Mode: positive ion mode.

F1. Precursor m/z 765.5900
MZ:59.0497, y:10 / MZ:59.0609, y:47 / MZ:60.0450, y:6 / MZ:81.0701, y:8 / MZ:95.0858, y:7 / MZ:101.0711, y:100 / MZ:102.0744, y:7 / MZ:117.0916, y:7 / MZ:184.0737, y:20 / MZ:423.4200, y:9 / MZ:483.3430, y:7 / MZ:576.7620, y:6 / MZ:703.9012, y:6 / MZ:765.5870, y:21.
A weak lead: SM 39:4;O3, C44H83N2O7P, [M+H-H2O]+. RT = 7.3 min.
Peak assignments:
- 765.5870 = C44H82N2O6P+ precursor
- 423.4200 = C28H55O2+
- 184.0737 = C5H15NO4P+
- 117.0916 = C6H13O2+
- 101.0711 = C4H9N2O+
- 95.0858 = C7H11+
- 81.0701 = C6H9+
- 60.0450 = C2H6NO+
- 59.0609 = C2H7N2+
- 59.0497 = C3H7O+

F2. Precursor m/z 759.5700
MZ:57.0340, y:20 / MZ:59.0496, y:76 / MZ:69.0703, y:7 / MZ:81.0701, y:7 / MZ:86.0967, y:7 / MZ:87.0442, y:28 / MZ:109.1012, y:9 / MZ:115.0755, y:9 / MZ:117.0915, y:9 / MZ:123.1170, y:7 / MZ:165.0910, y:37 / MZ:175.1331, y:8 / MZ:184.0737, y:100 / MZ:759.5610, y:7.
Fragments with one fitting formula: 123.1170 C9H15+, 117.0915 C6H13O2+, 109.1012 C8H13+, 87.0442 C4H7O2+, 86.0967 C5H12N+, 81.0701 C6H9+, 69.0703 C5H9+, 59.0496 C3H7O+, 57.0340 C3H5O+. RT = 7.3 min

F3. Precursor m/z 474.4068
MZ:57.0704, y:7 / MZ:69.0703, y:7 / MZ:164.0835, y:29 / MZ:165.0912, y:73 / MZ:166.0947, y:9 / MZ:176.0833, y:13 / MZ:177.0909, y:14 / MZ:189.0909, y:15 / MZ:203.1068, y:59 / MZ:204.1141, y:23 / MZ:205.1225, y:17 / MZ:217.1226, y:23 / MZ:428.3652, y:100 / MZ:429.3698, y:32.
Precursor loses C2H6O to 428.3652. Fragments with one fitting formula: 69.0703 C5H9+, 57.0704 C4H9+. RT = 7.1 min

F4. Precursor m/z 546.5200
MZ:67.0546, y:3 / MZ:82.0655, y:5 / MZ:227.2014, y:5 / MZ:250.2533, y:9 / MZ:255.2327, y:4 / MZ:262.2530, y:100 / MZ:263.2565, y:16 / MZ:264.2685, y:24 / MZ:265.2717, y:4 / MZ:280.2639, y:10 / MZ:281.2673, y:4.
A weak lead: Cer 36:2;O2, C36H69NO3, [M+H-H2O]+. RT = 7.1 min.
Peak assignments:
- 280.2639 = C18H34NO+
- 264.2685 = C18H34N+
- 262.2530 = C18H32N+
- 250.2533 = C17H32N+
- 227.2014 = C14H27O2+
- 82.0655 = C5H8N+

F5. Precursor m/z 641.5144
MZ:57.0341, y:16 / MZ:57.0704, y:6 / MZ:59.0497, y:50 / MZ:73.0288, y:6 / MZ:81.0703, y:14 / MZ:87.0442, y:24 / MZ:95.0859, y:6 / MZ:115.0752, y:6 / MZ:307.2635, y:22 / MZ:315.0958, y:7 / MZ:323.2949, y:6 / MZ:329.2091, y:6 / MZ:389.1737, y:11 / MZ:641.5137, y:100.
Ranked ion formulas (unconfirmed): C41H69O5+ (score 0.52, explains 79%). The first would be C41H68O5 as [M+H]+. Under C41H69O5+: assigned ions: 323.2949 C21H39O2+, 307.2635 C20H35O2+, 115.0752 C6H11O2+, 95.0859 C7H11+, 87.0442 C4H7O2+, 81.0703 C6H9+, 73.0288 C3H5O2+, 59.0497 C3H7O+, 57.0704 C4H9+, 57.0341 C3H5O+. RT = 6.9 min

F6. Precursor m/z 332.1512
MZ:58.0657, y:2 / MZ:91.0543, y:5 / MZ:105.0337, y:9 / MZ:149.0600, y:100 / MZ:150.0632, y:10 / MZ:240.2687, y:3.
Likely Diethylene glycol dibenzoate, O=C(OCCOCCOC(=O)c1ccccc1)c1ccccc1 or a close isomer (C18H18O5, [M+NH4]+). RT = 7.6 min.
Peak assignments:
- 149.0600 = C9H9O2+
- 105.0337 = C7H5O+
- 91.0543 = C7H7+
Ranked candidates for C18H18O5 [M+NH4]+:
- Diethylene glycol dibenzoate, O=C(OCCOCCOC(=O)c1ccccc1)c1ccccc1: 49%
- other: 51%

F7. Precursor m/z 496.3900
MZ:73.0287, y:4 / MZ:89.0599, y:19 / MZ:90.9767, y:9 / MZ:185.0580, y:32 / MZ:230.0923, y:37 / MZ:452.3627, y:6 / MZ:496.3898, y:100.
Fragments with one fitting formula: 89.0599 C4H9O2+, 73.0287 C3H5O2+. Often a marker: 89.0599 (polyethylene glycol unit); isomers are possible. Ranked ion formulas (unconfirmed): C31H50N3O2+ (score 0.16, explains 87%). RT = 7.1 min

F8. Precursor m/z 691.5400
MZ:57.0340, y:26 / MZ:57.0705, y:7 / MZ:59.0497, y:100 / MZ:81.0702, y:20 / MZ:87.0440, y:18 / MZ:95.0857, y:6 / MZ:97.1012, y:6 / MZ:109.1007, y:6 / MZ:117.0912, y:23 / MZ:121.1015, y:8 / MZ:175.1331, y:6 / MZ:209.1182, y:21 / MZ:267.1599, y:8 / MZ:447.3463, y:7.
Fragments with one fitting formula: 121.1015 C9H13+, 109.1007 C8H13+, 97.1012 C7H13+, 95.0857 C7H11+, 87.0440 C4H7O2+, 81.0702 C6H9+, 59.0497 C3H7O+, 57.0705 C4H9+, 57.0340 C3H5O+. Ranked ion formulas (unconfirmed): C37H76N2O7P+ (score 0.22, explains 96%); C42H76O5P+ (score 0.09, explains 96%). RT = 7.4 min

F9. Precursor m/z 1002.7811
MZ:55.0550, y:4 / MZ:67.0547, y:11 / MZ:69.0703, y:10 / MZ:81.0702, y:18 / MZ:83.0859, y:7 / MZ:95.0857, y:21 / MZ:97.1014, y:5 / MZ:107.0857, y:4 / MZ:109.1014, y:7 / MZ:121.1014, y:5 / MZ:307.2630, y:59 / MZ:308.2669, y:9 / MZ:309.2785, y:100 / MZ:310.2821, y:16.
Fragments with one fitting formula: 109.1014 C8H13+, 95.0857 C7H11+, 83.0859 C6H11+, 81.0702 C6H9+, 69.0703 C5H9+, 67.0547 C5H7+. RT = 7.5 min

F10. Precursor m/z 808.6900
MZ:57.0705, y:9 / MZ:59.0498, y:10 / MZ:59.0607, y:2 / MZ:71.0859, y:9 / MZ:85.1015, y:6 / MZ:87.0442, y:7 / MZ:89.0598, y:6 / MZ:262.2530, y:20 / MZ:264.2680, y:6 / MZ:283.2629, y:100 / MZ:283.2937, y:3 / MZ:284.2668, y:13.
Ion formula probably C45H94NO10+. RT = 7.5 min.
Peak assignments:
- 283.2629 = C18H35O2+
- 264.2680 = C18H34N+
- 262.2530 = C18H32N+
- 87.0442 = C4H7O2+
- 85.1015 = C6H13+
- 71.0859 = C5H11+
- 59.0498 = C3H7O+
- 57.0705 = C4H9+

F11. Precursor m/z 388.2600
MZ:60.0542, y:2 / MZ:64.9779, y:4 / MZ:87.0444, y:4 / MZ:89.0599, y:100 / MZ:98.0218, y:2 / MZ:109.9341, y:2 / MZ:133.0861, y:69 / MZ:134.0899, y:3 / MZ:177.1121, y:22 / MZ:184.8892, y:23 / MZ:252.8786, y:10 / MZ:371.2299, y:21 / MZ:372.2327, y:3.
Fragments with one fitting formula: 89.0599 C4H9O2+. Often a marker: 89.0599 (polyethylene glycol unit); isomers are possible. Ranked ion formulas (unconfirmed): C20H39NO4P+ (score 0.13, explains 57%). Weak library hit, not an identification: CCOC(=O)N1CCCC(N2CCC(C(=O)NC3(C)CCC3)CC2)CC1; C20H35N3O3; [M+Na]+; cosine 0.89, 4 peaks. RT = 7.2 min

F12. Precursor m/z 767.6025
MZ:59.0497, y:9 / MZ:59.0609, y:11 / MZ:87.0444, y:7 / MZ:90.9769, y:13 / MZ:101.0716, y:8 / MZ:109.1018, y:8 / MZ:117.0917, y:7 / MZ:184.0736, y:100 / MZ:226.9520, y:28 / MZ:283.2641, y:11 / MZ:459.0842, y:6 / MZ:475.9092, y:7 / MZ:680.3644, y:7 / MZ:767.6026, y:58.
Fragments with one fitting formula: 117.0917 C6H13O2+, 109.1018 C8H13+, 101.0716 C4H9N2O+, 87.0444 C4H7O2+, 59.0609 C2H7N2+, 59.0497 C3H7O+. RT = 7.7 min

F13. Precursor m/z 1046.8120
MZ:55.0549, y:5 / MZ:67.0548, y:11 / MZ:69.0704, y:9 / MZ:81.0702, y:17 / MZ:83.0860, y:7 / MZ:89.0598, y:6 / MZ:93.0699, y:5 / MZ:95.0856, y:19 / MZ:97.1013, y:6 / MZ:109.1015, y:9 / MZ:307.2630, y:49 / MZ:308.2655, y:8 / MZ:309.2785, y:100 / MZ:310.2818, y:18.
Fragments with one fitting formula: 109.1015 C8H13+, 97.1013 C7H13+, 95.0856 C7H11+, 89.0598 C4H9O2+, 83.0860 C6H11+, 81.0702 C6H9+, 69.0704 C5H9+, 67.0548 C5H7+. RT = 7.5 min

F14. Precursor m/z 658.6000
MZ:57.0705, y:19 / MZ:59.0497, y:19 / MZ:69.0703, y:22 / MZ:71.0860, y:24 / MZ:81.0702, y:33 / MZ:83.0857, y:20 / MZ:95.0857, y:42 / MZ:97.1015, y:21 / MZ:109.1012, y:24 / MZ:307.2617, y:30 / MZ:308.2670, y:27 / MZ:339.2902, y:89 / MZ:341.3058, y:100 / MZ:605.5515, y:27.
Ranked ion formulas (unconfirmed): C39H80NO6+ (score 0.61, explains 84%). The first would be C39H76O6 as [M+NH4]+. Under C39H80NO6+: peaks explained: 605.5515 C39H73O4+, 341.3058 C21H41O3+, 339.2902 C21H39O3+, 307.2617 C20H35O2+, 109.1012 C8H13+, 97.1015 C7H13+, 95.0857 C7H11+, 83.0857 C6H11+, 81.0702 C6H9+, 71.0860 C5H11+, 69.0703 C5H9+, 59.0497 C3H7O+, 57.0705 C4H9+. RT = 7.4 min

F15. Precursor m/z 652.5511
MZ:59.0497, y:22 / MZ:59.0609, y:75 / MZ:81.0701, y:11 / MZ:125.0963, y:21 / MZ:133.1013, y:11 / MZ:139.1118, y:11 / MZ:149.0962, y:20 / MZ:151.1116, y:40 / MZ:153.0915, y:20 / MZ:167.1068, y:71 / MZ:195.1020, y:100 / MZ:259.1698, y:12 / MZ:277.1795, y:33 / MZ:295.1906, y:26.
Fragments with one fitting formula: 81.0701 C6H9+, 59.0609 C2H7N2+, 59.0497 C3H7O+. RT = 7.1 min

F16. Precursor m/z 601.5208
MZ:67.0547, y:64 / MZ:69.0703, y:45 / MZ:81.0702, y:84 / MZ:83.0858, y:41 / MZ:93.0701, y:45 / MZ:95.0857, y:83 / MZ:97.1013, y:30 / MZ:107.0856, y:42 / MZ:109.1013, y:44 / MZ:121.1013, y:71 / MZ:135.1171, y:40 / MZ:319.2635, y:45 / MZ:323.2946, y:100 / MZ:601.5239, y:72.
Ion formula probably C39H69O4+. RT = 6.9 min.
Peak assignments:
- 601.5239 = C39H69O4+ precursor
- 323.2946 = C21H39O2+
- 319.2635 = C21H35O2+
- 135.1171 = C10H15+
- 121.1013 = C9H13+
- 109.1013 = C8H13+
- 107.0856 = C8H11+
- 97.1013 = C7H13+
- 95.0857 = C7H11+
- 93.0701 = C7H9+
- 83.0858 = C6H11+
- 81.0702 = C6H9+
- 69.0703 = C5H9+
- 67.0547 = C5H7+

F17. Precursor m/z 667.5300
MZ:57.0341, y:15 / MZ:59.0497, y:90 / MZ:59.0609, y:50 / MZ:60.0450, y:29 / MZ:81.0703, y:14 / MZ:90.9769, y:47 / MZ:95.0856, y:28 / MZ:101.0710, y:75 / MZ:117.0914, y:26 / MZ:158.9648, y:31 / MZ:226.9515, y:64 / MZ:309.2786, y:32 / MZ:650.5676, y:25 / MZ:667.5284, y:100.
Ion formula probably C43H71O5+. RT = 7.1 min.
Peak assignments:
- 667.5284 = C43H71O5+ precursor
- 309.2786 = C20H37O2+
- 117.0914 = C6H13O2+
- 95.0856 = C7H11+
- 81.0703 = C6H9+
- 59.0497 = C3H7O+
- 57.0341 = C3H5O+

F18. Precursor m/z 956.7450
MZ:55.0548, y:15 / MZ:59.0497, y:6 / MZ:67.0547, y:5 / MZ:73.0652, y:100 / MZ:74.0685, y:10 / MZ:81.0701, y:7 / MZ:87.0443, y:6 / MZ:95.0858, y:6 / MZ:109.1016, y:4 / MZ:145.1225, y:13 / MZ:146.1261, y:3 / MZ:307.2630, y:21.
Fragments with one fitting formula: 95.0858 C7H11+, 87.0443 C4H7O2+, 81.0701 C6H9+, 73.0652 C4H9O+, 59.0497 C3H7O+, 55.0548 C4H7+. RT = 7.0 min

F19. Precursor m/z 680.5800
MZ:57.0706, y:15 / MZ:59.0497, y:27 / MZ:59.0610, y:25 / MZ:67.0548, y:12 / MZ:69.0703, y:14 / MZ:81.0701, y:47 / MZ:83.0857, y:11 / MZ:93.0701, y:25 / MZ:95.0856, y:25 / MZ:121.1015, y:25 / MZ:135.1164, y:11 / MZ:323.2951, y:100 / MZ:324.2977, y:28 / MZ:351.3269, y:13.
Ion formula probably C41H78NO6+. This spectrum alone may not be enough to confirm it. RT = 6.8 min.
Peak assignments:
- 351.3269 = C23H43O2+
- 323.2951 = C21H39O2+
- 135.1164 = C10H15+
- 121.1015 = C9H13+
- 95.0856 = C7H11+
- 93.0701 = C7H9+
- 83.0857 = C6H11+
- 81.0701 = C6H9+
- 69.0703 = C5H9+
- 67.0548 = C5H7+
- 59.0497 = C3H7O+
- 57.0706 = C4H9+

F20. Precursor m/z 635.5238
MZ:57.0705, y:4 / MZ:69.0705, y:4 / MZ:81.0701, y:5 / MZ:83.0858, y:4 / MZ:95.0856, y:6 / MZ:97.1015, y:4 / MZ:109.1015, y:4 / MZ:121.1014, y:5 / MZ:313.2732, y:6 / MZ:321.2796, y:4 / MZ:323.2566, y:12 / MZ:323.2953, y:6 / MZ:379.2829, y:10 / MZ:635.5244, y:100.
Ion formula probably C39H71O6+. RT = 6.8 min.
Peak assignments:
- 635.5244 = C39H71O6+ precursor
- 379.2829 = C23H39O4+
- 323.2953 = C21H39O2+
- 323.2566 = C20H35O3+
- 321.2796 = C21H37O2+
- 313.2732 = C19H37O3+
- 121.1014 = C9H13+
- 109.1015 = C8H13+
- 97.1015 = C7H13+
- 95.0856 = C7H11+
- 83.0858 = C6H11+
- 81.0701 = C6H9+
- 69.0705 = C5H9+
- 57.0705 = C4H9+

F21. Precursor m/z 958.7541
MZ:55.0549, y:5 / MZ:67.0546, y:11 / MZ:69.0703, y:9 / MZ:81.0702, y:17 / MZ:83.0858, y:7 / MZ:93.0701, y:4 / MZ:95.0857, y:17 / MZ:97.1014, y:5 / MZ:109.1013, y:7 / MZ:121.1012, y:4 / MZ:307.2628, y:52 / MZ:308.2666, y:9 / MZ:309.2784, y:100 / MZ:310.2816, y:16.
Fragments with one fitting formula: 109.1013 C8H13+, 95.0857 C7H11+, 83.0858 C6H11+, 81.0702 C6H9+, 69.0703 C5H9+, 67.0546 C5H7+. RT = 7.6 min

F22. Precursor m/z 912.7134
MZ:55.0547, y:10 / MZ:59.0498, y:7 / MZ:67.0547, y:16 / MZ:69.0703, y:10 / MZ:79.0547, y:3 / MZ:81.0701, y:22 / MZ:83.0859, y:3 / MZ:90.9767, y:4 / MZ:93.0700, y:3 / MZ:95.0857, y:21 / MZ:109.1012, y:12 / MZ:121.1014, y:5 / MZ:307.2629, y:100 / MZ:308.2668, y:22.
Fragments with one fitting formula: 109.1012 C8H13+, 95.0857 C7H11+, 81.0701 C6H9+, 69.0703 C5H9+, 67.0547 C5H7+, 59.0498 C3H7O+, 55.0547 C4H7+. RT = 7.0 min

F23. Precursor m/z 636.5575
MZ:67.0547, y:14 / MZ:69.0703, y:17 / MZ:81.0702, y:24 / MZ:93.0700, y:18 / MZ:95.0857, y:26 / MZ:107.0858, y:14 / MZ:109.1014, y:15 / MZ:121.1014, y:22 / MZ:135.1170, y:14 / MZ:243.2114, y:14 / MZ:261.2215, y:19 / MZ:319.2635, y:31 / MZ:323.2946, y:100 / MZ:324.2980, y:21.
Ion formula probably C39H74NO5+. RT = 6.9 min.
Peak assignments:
- 323.2946 = C21H39O2+
- 319.2635 = C21H35O2+
- 261.2215 = C18H29O+
- 243.2114 = C18H27+
- 135.1170 = C10H15+
- 121.1014 = C9H13+
- 109.1014 = C8H13+
- 107.0858 = C8H11+
- 95.0857 = C7H11+
- 93.0700 = C7H9+
- 81.0702 = C6H9+
- 69.0703 = C5H9+
- 67.0547 = C5H7+

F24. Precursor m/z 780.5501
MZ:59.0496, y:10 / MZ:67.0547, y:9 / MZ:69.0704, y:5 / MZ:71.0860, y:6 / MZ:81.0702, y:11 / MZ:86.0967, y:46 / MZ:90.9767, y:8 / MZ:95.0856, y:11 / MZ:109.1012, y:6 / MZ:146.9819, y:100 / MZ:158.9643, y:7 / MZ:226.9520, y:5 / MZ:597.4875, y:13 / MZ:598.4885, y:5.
Likely formula C42H80NO8P ([M+Na]+, ion C42H80NNaO8P+). RT = 7.7 min.
Peak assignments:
- 146.9819 = C2H5NaO4P+
- 109.1012 = C8H13+
- 95.0856 = C7H11+
- 86.0967 = C5H12N+
- 81.0702 = C6H9+
- 71.0860 = C5H11+
- 69.0704 = C5H9+
- 67.0547 = C5H7+
- 59.0496 = C3H7O+

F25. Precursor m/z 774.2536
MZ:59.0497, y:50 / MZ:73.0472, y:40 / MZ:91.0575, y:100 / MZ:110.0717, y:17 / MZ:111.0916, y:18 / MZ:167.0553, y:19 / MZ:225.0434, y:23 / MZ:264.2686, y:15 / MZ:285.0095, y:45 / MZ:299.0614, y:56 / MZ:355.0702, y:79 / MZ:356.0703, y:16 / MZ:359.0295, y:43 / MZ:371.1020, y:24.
Reads as siloxane background ion. RT = 7.2 min

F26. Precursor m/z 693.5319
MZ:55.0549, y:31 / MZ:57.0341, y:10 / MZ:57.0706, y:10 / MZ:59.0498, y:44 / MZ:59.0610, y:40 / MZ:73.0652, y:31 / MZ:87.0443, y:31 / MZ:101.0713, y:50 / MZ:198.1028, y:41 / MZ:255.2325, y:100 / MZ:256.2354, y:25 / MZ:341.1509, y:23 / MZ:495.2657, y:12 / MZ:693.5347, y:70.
Fragments with one fitting formula: 101.0713 C4H9N2O+, 87.0443 C4H7O2+, 73.0652 C4H9O+, 59.0610 C2H7N2+, 59.0498 C3H7O+, 57.0706 C4H9+, 57.0341 C3H5O+, 55.0549 C4H7+. Ranked ion formulas (unconfirmed): C40H74N2O5P+ (score 0.08, explains 85%). RT = 7.2 min

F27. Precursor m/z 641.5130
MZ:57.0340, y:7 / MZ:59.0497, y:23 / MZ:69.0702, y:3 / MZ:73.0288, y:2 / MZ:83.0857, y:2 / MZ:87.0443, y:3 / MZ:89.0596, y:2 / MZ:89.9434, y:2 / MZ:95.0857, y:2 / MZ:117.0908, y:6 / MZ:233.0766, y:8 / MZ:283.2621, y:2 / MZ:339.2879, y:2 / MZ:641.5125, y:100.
Ion formula probably C39H70NaO5+. RT = 7.6 min.
Peak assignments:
- 641.5125 = C39H70NaO5+ precursor
- 283.2621 = C18H35O2+
- 117.0908 = C6H13O2+
- 95.0857 = C7H11+
- 87.0443 = C4H7O2+
- 83.0857 = C6H11+
- 73.0288 = C3H5O2+
- 69.0702 = C5H9+
- 59.0497 = C3H7O+
- 57.0340 = C3H5O+

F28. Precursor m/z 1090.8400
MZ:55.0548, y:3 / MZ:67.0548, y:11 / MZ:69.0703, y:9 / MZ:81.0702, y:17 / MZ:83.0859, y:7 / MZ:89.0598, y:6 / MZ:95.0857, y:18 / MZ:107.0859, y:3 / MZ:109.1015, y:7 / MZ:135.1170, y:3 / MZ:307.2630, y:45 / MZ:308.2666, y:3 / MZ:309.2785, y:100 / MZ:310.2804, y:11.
Ion formula probably C60H116NO15+. RT = 7.4 min.
Peak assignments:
- 309.2785 = C20H37O2+
- 307.2630 = C20H35O2+
- 109.1015 = C8H13+
- 95.0857 = C7H11+
- 83.0859 = C6H11+
- 81.0702 = C6H9+
- 69.0703 = C5H9+
- 67.0548 = C5H7+
Ranked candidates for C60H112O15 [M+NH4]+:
- CCCCCC=CCC=CCCCCCCCC(=O)OCCOCCOCCOCCOCCOCCOCCOCCOCCOCCOCCOCCOC(=O)CCCCCCCC=CCCCCCCCC (in silico): 12%
- other: 88%

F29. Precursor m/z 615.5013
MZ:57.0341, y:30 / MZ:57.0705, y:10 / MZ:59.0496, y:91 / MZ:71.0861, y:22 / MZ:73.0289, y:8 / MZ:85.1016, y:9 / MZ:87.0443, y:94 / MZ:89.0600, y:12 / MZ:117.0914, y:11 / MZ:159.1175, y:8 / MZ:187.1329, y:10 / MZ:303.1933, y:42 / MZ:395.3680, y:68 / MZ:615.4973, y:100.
Fragments with one fitting formula: 159.1175 C12H15+, 117.0914 C6H13O2+, 89.0600 C4H9O2+, 87.0443 C4H7O2+, 85.1016 C6H13+, 73.0289 C3H5O2+, 71.0861 C5H11+, 59.0496 C3H7O+, 57.0705 C4H9+, 57.0341 C3H5O+. Ranked ion formulas (unconfirmed): C39H67O5+ (score 0.15, explains 83%). RT = 6.9 min

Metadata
Organism: Homo sapiens
MS platform: Q Exactive
Run details: method: C18 reverse phase, positive ESI, Q Exactive; material: feces; time: day 6; extract: ethanol-water (9:1)
